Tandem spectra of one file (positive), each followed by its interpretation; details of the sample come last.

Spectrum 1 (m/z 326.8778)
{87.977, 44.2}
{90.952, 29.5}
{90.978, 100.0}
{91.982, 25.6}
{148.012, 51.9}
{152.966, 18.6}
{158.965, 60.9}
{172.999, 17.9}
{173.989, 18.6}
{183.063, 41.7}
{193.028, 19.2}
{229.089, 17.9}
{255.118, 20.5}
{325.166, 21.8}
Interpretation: Probably not a sample metabolite as such: salt cluster ion, C2H4O4Cl2F3Na3K+. A better scan would help confirm this. RT = 10.4 min

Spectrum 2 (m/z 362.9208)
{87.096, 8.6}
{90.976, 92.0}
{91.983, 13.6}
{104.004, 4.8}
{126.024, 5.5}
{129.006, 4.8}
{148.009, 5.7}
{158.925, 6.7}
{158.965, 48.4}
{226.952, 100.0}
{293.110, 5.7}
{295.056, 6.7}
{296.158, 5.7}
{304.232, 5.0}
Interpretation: Likely inorganic or metal-containing ion. RT = 10.3 min

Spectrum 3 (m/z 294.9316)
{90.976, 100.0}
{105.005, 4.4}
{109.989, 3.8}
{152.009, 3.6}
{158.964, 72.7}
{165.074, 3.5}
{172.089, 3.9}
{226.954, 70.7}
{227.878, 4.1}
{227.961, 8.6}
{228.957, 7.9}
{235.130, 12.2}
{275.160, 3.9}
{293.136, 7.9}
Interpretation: Likely inorganic or metal-containing ion. RT = 10.5 min

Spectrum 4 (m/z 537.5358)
{127.092, 6.8}
{148.004, 4.8}
{191.018, 5.6}
{195.975, 5.4}
{273.021, 5.0}
{281.296, 25.5} <C18H37N2+>
{282.280, 100.0} <C18H36NO+>
{283.280, 20.2}
{292.232, 4.5}
{299.309, 27.8}
{300.311, 6.2}
{306.211, 4.7}
{519.524, 5.1} <C34H67N2O+ (H2O lost)>
{537.535, 63.2} <precursor>
Interpretation: Tentatively N-[2-(hexadecanoylamino)ethyl]hexadecanamide, CCCCCCCCCCCCCCCC(=O)NCCNC(=O)CCCCCCCCCCCCCCC or a related isomer (C34H68N2O2, [M+H]+). Likely class: Fatty Acyls. A better scan would help confirm this. RT = 10.3 min.
Ranked candidates for C34H68N2O2 [M+H]+: N-[2-(hexadecanoylamino)ethyl]hexadecanamide, CCCCCCCCCCCCCCCC(=O)NCCNC(=O)CCCCCCCCCCCCCCC (53%) | not listed (47%)

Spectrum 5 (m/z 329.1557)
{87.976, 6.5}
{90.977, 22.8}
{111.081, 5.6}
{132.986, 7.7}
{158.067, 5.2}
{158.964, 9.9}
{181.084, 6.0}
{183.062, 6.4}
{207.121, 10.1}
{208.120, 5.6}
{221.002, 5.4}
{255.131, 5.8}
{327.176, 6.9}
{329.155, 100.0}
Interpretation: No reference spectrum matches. No formula scored well. Small ions: 111.081 C7H11O+. RT = 10.5 min

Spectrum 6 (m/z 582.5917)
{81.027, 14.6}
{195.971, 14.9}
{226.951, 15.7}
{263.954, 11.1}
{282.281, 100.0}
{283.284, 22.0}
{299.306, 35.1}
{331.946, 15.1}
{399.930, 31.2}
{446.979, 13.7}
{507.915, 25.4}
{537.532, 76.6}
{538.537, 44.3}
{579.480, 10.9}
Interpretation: Tentative composition C36H76N3O2+. A better scan would help confirm this. RT = 10.4 min

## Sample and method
Source: Homo sapiens
Mass spectrometer: impact
Clinical group: healthy
Extract: ethanol-water (9:1)
Time: day 24
Material: feces
Method: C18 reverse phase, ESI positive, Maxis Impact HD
Study: Malawi Legume Study
